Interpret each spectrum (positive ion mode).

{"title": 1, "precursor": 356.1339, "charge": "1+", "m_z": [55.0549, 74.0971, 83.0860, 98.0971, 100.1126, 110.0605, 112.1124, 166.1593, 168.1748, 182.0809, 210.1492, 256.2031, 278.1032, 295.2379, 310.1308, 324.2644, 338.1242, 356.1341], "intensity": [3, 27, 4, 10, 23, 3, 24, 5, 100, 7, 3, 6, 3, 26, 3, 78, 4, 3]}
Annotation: Best ion formula, uncertain: C16H22NO8+. Elutes at 153 s.

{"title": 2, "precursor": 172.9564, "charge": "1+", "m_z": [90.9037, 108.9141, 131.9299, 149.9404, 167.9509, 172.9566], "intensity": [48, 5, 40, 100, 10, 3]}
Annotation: Likely inorganic or metal-containing ion. Estimated probability 0.80. Elutes at 153 s.

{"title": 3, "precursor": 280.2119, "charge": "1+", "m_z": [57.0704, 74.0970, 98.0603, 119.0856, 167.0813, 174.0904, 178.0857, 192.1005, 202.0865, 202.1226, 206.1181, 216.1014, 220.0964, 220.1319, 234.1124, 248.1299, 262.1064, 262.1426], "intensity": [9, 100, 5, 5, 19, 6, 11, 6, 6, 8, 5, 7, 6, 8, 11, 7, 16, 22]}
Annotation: Best ion formula, uncertain: C13H30NO5+. This scan alone may not settle the call. Estimated probability 0.81. Elutes at 154 s.
Peak formulas, by exact mass: 119.0856 C9H11+ loss of C4H19NO5; 98.0603 C5H8NO+ loss of C8H22O4; 74.0970 C4H12N+; 57.0704 C4H9+

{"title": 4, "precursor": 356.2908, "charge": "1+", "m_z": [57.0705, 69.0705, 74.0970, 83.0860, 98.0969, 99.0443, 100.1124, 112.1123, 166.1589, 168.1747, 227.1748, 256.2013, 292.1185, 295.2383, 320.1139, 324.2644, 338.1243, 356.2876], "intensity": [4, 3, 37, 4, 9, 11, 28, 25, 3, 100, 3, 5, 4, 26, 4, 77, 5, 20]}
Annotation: Ion C19H38N3O3+, likely [M+H]+ of C19H37N3O3; structure open. Estimated probability 0.86. Elutes at 155 s.
Peak formulas, by exact mass: 356.2876 C19H38N3O3+ precursor; 324.2644 C18H34N3O2+ loss of CH4O; 295.2383 C17H31N2O2+ loss of C2H7NO; 168.1747 C11H22N+ loss of C8H16N2O3; 112.1123 C7H14N+; 100.1124 C6H14N+; 99.0443 C5H7O2+; 98.0969 C6H12N+; 83.0860 C6H11+; 74.0970 C4H12N+; 57.0705 C4H9+

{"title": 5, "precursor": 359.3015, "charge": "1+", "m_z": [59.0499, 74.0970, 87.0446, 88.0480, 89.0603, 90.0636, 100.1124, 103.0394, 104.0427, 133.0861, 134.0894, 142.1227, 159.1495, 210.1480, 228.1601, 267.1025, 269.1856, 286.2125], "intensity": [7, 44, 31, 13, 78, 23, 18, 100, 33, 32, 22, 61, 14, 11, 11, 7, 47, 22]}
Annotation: Low-mass fragments fit 159.1495 C8H19N2O+, 142.1227 C8H16NO+, 133.0861 C6H13O3+, 103.0394 C4H7O3+, 100.1124 C6H14N+, 89.0603 C4H9O2+, 87.0446 C4H7O2+, 74.0970 C4H12N+. Often a marker: 133.0861 (polyethylene glycol unit), 89.0603 (polyethylene glycol unit); isomers are possible. Formula: undetermined. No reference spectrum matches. Elutes at 157 s.

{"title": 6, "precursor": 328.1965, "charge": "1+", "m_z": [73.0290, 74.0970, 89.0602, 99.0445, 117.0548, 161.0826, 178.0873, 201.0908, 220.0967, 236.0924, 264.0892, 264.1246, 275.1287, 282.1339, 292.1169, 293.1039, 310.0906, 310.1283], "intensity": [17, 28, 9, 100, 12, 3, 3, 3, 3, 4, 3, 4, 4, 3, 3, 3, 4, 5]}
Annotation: Best ion formula, uncertain: C13H30NO8+. The call may need more than this one scan. Estimated probability 0.60. Elutes at 157 s.
Peak formulas, by exact mass: 117.0548 C5H9O3+; 99.0445 C5H7O2+; 89.0602 C4H9O2+; 73.0290 C3H5O2+

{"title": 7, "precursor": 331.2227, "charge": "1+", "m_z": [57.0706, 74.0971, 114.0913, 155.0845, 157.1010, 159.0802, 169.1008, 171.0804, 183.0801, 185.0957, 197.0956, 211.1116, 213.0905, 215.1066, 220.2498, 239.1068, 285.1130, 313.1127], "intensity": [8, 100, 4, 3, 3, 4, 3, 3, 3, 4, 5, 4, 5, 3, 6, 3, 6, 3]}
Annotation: Ion C16H31N2O5+, likely [M+H]+ of C16H30N2O5; structure open. This scan alone may not settle the call. Estimated probability 0.78. Elutes at 158 s.
Peak formulas, by exact mass: 159.0802 C11H11O+ loss of C5H20N2O4; 74.0971 C4H12N+; 57.0706 C4H9+

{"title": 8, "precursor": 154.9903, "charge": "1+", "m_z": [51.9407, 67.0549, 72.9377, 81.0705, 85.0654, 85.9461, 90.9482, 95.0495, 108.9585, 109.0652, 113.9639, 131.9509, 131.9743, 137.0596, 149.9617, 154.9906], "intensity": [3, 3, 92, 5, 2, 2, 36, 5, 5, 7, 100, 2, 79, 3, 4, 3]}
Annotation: Likely inorganic or metal-containing ion. Estimated probability 0.80. Elutes at 159 s.

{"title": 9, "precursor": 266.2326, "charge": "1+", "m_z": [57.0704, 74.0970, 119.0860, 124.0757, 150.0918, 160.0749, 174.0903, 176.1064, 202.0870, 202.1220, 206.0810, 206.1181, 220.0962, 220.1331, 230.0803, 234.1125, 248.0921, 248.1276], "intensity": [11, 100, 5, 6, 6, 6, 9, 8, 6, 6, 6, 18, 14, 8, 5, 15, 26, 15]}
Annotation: Best ion formula, uncertain: C13H32NO4+. The call may need more than this one scan. Estimated probability 0.75. Elutes at 160 s.
Peak formulas, by exact mass: 119.0860 C9H11+ loss of C4H21NO4; 57.0704 C4H9+

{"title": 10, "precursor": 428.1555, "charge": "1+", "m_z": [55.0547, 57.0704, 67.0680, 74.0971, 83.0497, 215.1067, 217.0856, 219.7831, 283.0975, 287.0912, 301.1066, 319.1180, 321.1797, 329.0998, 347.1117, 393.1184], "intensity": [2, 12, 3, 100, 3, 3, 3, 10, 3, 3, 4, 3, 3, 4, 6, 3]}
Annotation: Best ion formula, uncertain: C19H26NO10+. This ion alone may not settle the call. Estimated probability 0.59. Elutes at 160 s.
Peak formulas, by exact mass: 57.0704 C4H9+

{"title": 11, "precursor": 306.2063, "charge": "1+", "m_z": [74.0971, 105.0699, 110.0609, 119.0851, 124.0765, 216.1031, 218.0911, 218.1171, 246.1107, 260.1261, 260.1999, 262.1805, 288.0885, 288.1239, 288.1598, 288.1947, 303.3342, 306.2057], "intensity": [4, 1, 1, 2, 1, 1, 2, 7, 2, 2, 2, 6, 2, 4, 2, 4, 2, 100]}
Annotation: Ion C18H28NO3+, likely [M+H]+ of C18H27NO3; structure open. Elutes at 160 s.

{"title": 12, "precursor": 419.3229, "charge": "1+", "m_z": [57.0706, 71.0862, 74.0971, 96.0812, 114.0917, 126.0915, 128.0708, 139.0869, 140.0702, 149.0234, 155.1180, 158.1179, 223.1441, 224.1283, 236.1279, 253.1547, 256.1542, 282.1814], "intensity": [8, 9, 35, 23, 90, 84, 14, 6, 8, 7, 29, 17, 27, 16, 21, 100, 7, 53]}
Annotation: Low-mass fragments fit 158.1179 C8H16NO2+, 155.1180 C8H15N2O+, 149.0234 C8H5O3+, 139.0869 C7H11N2O+, 128.0708 C6H10NO2+, 126.0915 C7H12NO+, 114.0917 C6H12NO+, 96.0812 C6H10N+, 74.0971 C4H12N+, 71.0862 C5H11+. Formula: undetermined. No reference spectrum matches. Elutes at 161 s.

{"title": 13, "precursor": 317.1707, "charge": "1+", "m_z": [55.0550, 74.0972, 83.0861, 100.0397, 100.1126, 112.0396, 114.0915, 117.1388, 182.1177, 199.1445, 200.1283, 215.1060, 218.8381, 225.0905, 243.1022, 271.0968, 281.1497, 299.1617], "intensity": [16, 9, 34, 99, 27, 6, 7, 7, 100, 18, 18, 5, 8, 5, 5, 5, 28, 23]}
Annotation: Tentatively O=C(O)CCC(=O)NCCCCCCNC(=O)CCC(=O)O (C14H24N2O6, [M+H]+). Class: Carboxylic acids and derivatives. Estimated probability 0.53. Elutes at 161 s.
Ranked candidates for C14H24N2O6 [M+H]+: 0.53 O=C(O)CCC(=O)NCCCCCCNC(=O)CCC(=O)O; 0.47 something else
Peak formulas, by exact mass: 299.1617 C14H23N2O5+ loss of H2O; 281.1497 C14H21N2O4+ loss of 2 H2O; 200.1283 C10H18NO3+ loss of C4H7NO3; 199.1445 C10H19N2O2+ loss of C4H6O4; 182.1177 C10H16NO2+ loss of C4H9NO4; 117.1388 C6H17N2+; 114.0915 C6H12NO+; 112.0396 C5H6NO2+; 100.1126 C6H14N+; 100.0397 C4H6NO2+; 83.0861 C6H11+; 74.0972 C4H12N+; 55.0550 C4H7+

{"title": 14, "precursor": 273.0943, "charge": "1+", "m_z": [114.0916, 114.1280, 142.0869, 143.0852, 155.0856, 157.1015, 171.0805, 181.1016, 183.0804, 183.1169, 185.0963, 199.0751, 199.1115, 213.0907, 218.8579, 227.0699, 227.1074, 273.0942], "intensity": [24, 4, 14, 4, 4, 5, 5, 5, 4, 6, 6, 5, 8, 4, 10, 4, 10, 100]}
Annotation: Low-mass fragments fit 171.0805 C12H11O+, 157.1015 C12H13+, 155.0856 C12H11+, 114.0916 C6H12NO+. Formula: undetermined. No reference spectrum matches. Elutes at 161 s.

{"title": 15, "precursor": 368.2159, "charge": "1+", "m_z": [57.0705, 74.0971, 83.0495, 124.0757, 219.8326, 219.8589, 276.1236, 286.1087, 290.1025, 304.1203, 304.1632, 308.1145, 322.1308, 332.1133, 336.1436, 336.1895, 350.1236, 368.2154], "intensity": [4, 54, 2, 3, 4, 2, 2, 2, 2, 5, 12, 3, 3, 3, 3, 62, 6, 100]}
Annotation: Best ion formula, uncertain: C16H31N3NaO5+. This ion alone may not settle the call. Estimated probability 0.67. Elutes at 162 s.
Peak formulas, by exact mass: 368.2154 C16H31N3NaO5+ precursor; 336.1895 C15H27N3NaO4+ loss of CH4O; 124.0757 C7H10NO+; 74.0971 C4H12N+; 57.0705 C4H9+

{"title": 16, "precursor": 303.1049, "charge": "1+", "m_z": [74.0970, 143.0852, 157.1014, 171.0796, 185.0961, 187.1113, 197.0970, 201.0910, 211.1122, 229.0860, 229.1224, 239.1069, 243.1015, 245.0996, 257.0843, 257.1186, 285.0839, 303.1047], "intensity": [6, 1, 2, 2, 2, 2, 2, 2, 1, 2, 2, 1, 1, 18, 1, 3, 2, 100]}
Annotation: Tentatively COC(=O)COCCOCCOCCOCC(=O)O (C11H20O8, [M+Na]+). Class: Carboxylic acids and derivatives. This ion alone may not settle the call. Estimated probability 0.52. Elutes at 162 s.
Peak formulas, by exact mass: 303.1047 C11H20NaO8+ precursor; 245.0996 C9H18NaO6+ loss of C2H2O2; 143.0852 C11H11+ loss of H9NaO8

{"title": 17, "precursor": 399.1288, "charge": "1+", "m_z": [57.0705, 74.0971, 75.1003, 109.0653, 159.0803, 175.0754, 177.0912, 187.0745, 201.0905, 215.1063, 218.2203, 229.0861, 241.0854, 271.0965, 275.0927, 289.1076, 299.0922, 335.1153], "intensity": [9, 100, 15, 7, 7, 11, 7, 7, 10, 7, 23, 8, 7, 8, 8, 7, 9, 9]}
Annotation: Best ion formula, uncertain: C18H23O10+. This scan alone may not settle the call. Some main peaks are unassigned, so the spectrum may be mixed. Elutes at 162 s.

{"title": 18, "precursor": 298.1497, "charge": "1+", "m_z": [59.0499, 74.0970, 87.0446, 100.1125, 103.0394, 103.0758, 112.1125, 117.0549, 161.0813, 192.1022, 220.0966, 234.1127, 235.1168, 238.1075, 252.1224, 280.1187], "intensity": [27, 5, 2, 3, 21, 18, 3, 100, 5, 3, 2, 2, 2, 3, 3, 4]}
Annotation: Tentatively COC(=O)COCCOCCOCCOCC(=O)O (C11H20O8, [M+NH4]+). Class: Carboxylic acids and derivatives. Estimated probability 0.53. Elutes at 162 s.
Ranked candidates for C11H20O8 [M+NH4]+: 0.53 COC(=O)COCCOCCOCCOCC(=O)O; 0.47 something else
Peak formulas, by exact mass: 161.0813 C7H13O4+ loss of C4H11NO4; 117.0549 C5H9O3+ loss of C6H15NO5; 103.0758 C5H11O2+ loss of C6H13NO6; 103.0394 C4H7O3+ loss of C7H17NO5; 59.0499 C3H7O+

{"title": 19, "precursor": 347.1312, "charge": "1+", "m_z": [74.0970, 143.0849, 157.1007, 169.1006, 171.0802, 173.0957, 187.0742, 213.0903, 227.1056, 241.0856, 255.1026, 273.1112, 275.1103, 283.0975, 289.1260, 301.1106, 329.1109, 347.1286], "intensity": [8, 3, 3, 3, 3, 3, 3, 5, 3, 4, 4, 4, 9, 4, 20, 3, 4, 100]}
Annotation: Low-mass fragments fit 74.0970 C4H12N+. Formula: undetermined. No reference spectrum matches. Elutes at 163 s.

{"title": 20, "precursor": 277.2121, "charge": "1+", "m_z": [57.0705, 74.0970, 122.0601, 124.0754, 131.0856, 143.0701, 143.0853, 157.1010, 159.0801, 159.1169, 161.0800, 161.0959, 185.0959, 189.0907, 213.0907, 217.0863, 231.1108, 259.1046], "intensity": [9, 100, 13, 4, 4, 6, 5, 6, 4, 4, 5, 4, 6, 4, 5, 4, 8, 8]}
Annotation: Low-mass fragments fit 74.0970 C4H12N+. Candidate ion formulas, none certain: C13H29N2O4+ (36% of fragment height). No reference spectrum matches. Elutes at 164 s.

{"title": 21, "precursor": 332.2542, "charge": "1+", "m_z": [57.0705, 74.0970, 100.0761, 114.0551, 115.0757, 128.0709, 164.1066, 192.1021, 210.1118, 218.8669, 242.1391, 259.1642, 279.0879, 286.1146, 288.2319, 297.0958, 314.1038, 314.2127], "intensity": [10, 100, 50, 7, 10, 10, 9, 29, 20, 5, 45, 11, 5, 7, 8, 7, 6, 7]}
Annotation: Low-mass fragments fit 128.0709 C6H10NO2+, 115.0757 C6H11O2+, 114.0551 C5H8NO2+, 100.0761 C5H10NO+, 74.0970 C4H12N+, 57.0705 C4H9+. Candidate ion formulas, none certain: C16H34N3O4+ (39% of fragment height). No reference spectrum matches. Elutes at 165 s.

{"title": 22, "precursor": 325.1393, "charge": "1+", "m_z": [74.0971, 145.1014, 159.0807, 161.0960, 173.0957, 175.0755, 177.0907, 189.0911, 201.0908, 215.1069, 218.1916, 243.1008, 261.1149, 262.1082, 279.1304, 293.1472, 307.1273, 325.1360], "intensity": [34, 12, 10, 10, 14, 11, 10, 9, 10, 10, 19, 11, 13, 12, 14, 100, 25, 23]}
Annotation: Best ion formula, uncertain: C15H21N2O6+. This scan alone may not settle the call. Elutes at 165 s.

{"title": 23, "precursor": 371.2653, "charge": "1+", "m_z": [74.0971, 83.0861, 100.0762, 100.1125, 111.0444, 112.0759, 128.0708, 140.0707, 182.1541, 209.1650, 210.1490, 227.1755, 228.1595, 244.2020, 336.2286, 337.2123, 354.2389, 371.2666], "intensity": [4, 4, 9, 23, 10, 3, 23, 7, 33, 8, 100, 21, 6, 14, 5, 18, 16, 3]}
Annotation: Likely N'-[6-[(6-amino-6-oxohexanoyl)amino]hexyl]hexanediamide, NC(=O)CCCCC(=O)NCCCCCCNC(=O)CCCCC(N)=O (C18H34N4O4, [M+H]+). Estimated probability 0.76. Elutes at 166 s.
Ranked candidates for C18H34N4O4 [M+H]+: 0.76 N'-[6-[(6-amino-6-oxohexanoyl)amino]hexyl]hexanediamide, NC(=O)CCCCC(=O)NCCCCCCNC(=O)CCCCC(N)=O; 0.24 something else
Peak formulas, by exact mass: 371.2666 C18H35N4O4+ precursor; 354.2389 C18H32N3O4+ loss of NH3; 336.2286 C18H30N3O3+ loss of H2O + NH3; 244.2020 C12H26N3O2+ from *NCCCCCCNC(=O)CCCCC(N)=O; 228.1595 C12H22NO3+ loss of C6H13N3O; 227.1755 C12H23N2O2+ from *CCCCCCNC(=O)CCCCC(N)=O; 210.1490 C12H20NO2+ loss of C6H15N3O2; 209.1650 C12H21N2O+ loss of C6H14N2O3; 182.1541 C11H20NO+ loss of C7H15N3O3; 140.0707 C7H10NO2+; 128.0708 C6H10NO2+ from *C(=O)CCCCC(N)=O; 111.0444 C6H7O2+; 100.1125 C6H14N+; 100.0762 C5H10NO+ from *CCCCC(N)=O

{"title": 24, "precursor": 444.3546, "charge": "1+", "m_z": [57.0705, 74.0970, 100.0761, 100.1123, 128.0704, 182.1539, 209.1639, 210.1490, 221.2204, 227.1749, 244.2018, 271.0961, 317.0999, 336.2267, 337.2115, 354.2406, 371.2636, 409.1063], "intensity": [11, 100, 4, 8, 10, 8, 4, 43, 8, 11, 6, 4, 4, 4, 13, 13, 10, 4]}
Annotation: Low-mass fragments fit 100.1123 C6H14N+, 74.0970 C4H12N+, 57.0705 C4H9+. Formula: undetermined. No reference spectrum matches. Elutes at 166 s.

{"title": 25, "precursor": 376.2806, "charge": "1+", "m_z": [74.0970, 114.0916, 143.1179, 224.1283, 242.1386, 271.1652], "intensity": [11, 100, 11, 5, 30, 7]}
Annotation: Best ion formula, uncertain: C18H38N3O5+. This ion alone may not settle the call. Estimated probability 0.77. Elutes at 167 s.
Peak formulas, by exact mass: 143.1179 C7H15N2O+; 114.0916 C6H12NO+; 74.0970 C4H12N+

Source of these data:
Source given for the study: environmental samples
MS platform: Q Exactive
Preparation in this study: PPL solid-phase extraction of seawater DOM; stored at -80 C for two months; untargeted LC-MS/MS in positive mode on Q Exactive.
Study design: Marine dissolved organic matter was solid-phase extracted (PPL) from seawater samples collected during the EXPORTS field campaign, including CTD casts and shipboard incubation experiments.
Setting: shipboard incubation experiment
Method: LC-MS/MS positive mode, Q Exactive
Material: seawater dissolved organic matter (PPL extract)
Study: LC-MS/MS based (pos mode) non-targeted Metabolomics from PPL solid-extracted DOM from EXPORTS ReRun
